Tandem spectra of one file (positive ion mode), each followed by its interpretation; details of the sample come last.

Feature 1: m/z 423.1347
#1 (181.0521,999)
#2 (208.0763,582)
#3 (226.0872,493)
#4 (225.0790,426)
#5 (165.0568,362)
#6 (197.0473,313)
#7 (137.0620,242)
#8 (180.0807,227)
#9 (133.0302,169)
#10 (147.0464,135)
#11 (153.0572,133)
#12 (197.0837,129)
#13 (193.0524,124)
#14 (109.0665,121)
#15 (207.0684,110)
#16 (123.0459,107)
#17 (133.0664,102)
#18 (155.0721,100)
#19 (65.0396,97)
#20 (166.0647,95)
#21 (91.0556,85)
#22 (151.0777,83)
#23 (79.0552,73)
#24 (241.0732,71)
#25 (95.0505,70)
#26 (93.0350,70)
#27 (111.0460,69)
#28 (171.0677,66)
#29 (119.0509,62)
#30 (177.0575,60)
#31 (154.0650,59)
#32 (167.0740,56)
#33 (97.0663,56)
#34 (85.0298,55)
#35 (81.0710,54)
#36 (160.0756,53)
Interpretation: Small ions: 95.0505 C6H7O+, 91.0556 C7H7+, 85.0298 C4H5O2+, 81.0710 C6H9+, 79.0552 C6H7+, 65.0396 C5H5+. Formula: undetermined. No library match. It comes off at 4.6 min.

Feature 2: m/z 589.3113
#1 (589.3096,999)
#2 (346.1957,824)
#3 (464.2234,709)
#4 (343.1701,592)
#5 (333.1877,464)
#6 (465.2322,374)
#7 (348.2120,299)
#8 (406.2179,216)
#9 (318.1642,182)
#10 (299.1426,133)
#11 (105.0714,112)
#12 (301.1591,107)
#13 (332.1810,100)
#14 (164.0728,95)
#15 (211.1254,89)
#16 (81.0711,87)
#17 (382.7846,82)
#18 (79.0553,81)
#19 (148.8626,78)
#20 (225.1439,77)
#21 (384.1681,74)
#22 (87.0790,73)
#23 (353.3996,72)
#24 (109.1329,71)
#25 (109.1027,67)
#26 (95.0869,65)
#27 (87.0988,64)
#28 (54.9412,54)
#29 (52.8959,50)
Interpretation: Small ions: 95.0869 C7H11+, 81.0711 C6H9+, 79.0553 C6H7+. Formula: undetermined. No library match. It comes off at 6.1 min.

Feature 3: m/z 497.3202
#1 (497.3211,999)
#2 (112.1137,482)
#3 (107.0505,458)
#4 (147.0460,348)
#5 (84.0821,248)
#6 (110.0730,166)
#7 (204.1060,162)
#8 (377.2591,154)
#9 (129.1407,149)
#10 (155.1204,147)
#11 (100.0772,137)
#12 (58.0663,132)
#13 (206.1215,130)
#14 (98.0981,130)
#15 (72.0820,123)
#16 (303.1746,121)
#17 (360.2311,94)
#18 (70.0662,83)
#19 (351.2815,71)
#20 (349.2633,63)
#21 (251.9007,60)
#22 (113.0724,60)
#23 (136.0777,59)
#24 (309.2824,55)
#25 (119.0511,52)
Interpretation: Small ions: 107.0505 C7H7O+, 84.0821 C5H10N+, 72.0820 C4H10N+, 70.0662 C4H8N+, 58.0663 C3H8N+. Possible markers: 84.0821 (lysine or pipecolate immonium), 70.0662 (proline immonium). Formula: undetermined. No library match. It comes off at 3.4 min.

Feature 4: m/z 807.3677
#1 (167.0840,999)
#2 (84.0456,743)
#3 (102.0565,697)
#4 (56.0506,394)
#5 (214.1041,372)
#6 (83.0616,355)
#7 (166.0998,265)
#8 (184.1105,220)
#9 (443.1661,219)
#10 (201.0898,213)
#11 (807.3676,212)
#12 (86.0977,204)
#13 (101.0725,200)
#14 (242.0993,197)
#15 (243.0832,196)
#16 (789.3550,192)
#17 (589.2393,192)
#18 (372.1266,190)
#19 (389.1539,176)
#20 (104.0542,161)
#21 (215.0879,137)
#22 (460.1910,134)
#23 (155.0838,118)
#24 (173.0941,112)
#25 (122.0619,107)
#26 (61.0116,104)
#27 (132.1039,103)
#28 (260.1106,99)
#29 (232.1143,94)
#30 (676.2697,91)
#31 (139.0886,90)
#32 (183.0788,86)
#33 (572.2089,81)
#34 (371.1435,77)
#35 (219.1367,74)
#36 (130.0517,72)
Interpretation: Losses from the precursor: H2O to 789.3550. Small ions: 86.0977 C5H12N+, 84.0456 C4H6NO+, 83.0616 C4H7N2+, 56.0506 C3H6N+. Possible markers: 86.0977 (leucine or isoleucine immonium), 84.0456 (glutamate or glutamine fragment). Formula: undetermined. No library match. It comes off at 3.8 min.

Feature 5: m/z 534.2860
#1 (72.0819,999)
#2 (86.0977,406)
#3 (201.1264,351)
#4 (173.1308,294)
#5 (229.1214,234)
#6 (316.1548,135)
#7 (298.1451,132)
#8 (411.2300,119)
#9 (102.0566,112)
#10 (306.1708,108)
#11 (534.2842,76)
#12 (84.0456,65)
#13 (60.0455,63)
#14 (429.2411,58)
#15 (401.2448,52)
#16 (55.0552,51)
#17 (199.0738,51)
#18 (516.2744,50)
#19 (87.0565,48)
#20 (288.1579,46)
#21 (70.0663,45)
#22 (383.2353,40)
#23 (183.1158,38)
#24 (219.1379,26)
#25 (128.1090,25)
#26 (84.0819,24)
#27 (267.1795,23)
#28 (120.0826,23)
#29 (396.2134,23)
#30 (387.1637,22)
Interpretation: Small ions: 86.0977 C5H12N+, 84.0456 C4H6NO+, 72.0819 C4H10N+, 60.0455 C2H6NO+, 55.0552 C4H7+. Possible markers: 86.0977 (leucine or isoleucine immonium). Tentative formulas, best first: C27H45NNaO6S+ (score 0.20, explains 92%). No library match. It comes off at 3.3 min.

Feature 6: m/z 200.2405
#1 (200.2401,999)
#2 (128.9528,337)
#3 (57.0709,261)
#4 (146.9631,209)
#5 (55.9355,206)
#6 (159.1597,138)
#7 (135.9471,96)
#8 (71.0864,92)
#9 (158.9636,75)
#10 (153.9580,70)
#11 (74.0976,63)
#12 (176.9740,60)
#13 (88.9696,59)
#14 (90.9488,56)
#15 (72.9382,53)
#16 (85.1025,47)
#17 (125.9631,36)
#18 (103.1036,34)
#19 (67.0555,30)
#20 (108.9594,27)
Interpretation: Small ions: 85.1025 C6H13+. Formula: undetermined. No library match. It comes off at 6.2 min.

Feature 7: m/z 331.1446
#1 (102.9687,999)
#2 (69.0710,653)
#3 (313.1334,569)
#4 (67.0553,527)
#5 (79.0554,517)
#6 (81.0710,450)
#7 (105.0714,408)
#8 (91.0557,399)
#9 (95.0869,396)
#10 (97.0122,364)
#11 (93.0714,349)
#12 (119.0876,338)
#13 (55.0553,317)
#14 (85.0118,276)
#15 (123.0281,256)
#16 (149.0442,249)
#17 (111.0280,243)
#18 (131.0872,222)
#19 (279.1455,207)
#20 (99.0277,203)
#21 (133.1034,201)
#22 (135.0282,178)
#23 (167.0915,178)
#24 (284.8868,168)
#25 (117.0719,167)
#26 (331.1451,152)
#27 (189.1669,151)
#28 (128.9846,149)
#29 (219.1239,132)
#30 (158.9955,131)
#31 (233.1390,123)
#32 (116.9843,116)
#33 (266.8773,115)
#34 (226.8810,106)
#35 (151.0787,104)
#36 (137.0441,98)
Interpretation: Losses from the precursor: H2O to 313.1334. Small ions: 81.0710 C6H9+, 79.0554 C6H7+, 69.0710 C5H9+, 67.0553 C5H7+, 55.0553 C4H7+. Formula: undetermined. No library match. It comes off at 7.3 min.

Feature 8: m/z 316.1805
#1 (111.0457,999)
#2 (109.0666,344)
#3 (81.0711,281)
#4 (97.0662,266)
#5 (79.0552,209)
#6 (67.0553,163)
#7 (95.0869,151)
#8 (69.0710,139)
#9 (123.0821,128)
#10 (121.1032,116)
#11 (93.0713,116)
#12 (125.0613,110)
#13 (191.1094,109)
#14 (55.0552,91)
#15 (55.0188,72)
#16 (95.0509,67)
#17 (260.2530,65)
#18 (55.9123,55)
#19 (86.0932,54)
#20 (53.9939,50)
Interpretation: Small ions: 97.0662 C6H9O+, 93.0713 C7H9+, 81.0711 C6H9+, 79.0552 C6H7+, 69.0710 C5H9+, 67.0553 C5H7+, 55.0552 C4H7+, 55.0188 C3H3O+. Formula: undetermined. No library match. It comes off at 6.1 min.

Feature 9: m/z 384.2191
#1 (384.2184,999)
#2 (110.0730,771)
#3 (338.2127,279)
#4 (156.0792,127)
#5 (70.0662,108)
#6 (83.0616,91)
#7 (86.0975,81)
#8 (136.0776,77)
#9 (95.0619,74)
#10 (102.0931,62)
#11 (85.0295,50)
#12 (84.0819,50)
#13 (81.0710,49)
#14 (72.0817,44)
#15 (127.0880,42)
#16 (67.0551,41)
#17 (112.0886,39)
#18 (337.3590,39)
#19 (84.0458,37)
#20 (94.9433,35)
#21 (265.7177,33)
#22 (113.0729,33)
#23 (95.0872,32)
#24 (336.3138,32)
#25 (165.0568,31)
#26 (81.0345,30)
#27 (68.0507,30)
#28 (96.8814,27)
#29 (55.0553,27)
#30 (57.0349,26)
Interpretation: Losses from the precursor: CH2O2 to 338.2127. Small ions: 127.0880 C6H11N2O+, 86.0975 C5H12N+, 85.0295 C4H5O2+, 84.0819 C5H10N+, 83.0616 C4H7N2+, 81.0710 C6H9+, 72.0817 C4H10N+, 70.0662 C4H8N+, 67.0551 C5H7+. Formula: undetermined. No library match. It comes off at 3.4 min.

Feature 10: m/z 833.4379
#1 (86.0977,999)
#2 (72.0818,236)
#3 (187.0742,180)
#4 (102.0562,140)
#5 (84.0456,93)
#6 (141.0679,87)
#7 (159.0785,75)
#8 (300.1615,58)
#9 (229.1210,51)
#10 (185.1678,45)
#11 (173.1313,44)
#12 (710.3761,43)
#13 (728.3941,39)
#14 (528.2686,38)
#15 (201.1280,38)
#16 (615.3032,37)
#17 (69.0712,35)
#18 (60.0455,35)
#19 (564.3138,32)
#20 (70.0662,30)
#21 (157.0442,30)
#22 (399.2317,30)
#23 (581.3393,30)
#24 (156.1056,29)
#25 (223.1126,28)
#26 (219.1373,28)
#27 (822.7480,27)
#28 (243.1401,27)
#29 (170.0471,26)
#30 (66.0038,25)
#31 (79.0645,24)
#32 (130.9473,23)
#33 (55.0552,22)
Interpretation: Small ions: 102.0562 C4H8NO2+, 86.0977 C5H12N+, 84.0456 C4H6NO+, 72.0818 C4H10N+. Possible markers: 86.0977 (leucine or isoleucine immonium). Formula: undetermined. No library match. It comes off at 4.0 min.

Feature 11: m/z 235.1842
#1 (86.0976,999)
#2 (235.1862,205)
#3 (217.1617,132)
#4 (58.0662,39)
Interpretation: Small ions: 86.0976 C5H12N+. Possible markers: 86.0976 (leucine or isoleucine immonium). Tentative formulas, best first: C11H27N2OS+ (score 0.40, explains 60%). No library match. It comes off at 5.9 min.

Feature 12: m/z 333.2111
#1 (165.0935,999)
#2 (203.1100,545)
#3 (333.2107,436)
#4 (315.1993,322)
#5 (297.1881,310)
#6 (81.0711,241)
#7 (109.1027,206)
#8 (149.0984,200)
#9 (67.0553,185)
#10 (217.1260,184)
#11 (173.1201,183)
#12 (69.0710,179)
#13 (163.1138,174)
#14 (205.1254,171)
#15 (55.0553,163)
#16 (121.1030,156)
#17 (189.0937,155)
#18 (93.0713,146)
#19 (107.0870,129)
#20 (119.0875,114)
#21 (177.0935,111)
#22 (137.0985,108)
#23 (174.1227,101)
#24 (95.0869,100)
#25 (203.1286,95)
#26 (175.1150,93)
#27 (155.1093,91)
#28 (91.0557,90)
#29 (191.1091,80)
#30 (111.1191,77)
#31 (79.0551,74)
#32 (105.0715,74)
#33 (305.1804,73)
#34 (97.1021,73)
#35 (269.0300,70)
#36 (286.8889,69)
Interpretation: Losses from the precursor: H2O to 315.1993, 2 H2O to 297.1881. Small ions: 174.1227 C7H16N3O2+, 97.1021 C7H13+, 95.0869 C7H11+, 81.0711 C6H9+, 79.0551 C6H7+, 69.0710 C5H9+, 67.0553 C5H7+, 55.0553 C4H7+. Tentative formulas, best first: C17H33O4S+ (score 0.23, explains 71%). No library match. It comes off at 6.5 min.

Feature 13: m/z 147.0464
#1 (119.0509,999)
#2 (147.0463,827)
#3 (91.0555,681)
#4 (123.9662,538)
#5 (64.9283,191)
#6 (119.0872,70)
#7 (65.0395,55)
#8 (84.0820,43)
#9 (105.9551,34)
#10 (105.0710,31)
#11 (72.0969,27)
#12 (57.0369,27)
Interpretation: Losses from the precursor: CO to 119.0509. Small ions: 91.0555 C7H7+, 65.0395 C5H5+. Possible markers: 91.0555 (benzyl or tropylium). Formula: undetermined. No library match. It comes off at 4.5 min.

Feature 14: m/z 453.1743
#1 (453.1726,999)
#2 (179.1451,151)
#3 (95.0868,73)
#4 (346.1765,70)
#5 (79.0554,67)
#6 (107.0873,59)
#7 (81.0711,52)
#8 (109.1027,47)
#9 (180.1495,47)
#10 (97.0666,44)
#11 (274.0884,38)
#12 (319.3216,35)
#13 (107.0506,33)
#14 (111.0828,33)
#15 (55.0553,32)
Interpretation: Small ions: 95.0868 C7H11+, 81.0711 C6H9+, 79.0554 C6H7+, 55.0553 C4H7+. Formula: undetermined. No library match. It comes off at 6.8 min.

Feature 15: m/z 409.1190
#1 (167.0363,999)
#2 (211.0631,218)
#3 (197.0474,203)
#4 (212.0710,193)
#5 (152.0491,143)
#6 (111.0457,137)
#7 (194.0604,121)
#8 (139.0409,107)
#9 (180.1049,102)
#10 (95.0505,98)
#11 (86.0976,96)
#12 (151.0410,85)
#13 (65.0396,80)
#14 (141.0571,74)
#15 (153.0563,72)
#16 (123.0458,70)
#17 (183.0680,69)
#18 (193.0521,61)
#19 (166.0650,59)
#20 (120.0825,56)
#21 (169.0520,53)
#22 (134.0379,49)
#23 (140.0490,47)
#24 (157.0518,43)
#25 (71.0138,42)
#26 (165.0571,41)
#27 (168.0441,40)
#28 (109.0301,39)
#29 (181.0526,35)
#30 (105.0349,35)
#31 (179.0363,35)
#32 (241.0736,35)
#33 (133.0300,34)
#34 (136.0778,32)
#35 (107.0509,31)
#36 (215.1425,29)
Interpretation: Small ions: 95.0505 C6H7O+, 86.0976 C5H12N+, 65.0396 C5H5+. Tentative formulas, best first: C22H18FN2O5+ (score 0.08, explains 100%). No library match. It comes off at 4.2 min.

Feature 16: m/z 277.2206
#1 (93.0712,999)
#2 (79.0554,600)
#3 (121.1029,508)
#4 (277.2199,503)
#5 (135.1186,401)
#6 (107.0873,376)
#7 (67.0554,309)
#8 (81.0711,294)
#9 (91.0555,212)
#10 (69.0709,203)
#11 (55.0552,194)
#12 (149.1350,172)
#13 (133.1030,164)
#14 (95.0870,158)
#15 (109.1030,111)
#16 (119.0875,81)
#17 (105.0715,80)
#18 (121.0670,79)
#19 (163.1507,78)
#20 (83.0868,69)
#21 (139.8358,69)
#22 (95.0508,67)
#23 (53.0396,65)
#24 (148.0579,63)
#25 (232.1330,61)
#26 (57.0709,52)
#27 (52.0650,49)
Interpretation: Small ions: 69.0709 C5H9+, 67.0554 C5H7+, 57.0709 C4H9+, 55.0552 C4H7+, 53.0396 C4H5+. Formula: undetermined. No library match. It comes off at 7.1 min.

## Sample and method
Species: Mus musculus
Acquired on: Q Exactive
Study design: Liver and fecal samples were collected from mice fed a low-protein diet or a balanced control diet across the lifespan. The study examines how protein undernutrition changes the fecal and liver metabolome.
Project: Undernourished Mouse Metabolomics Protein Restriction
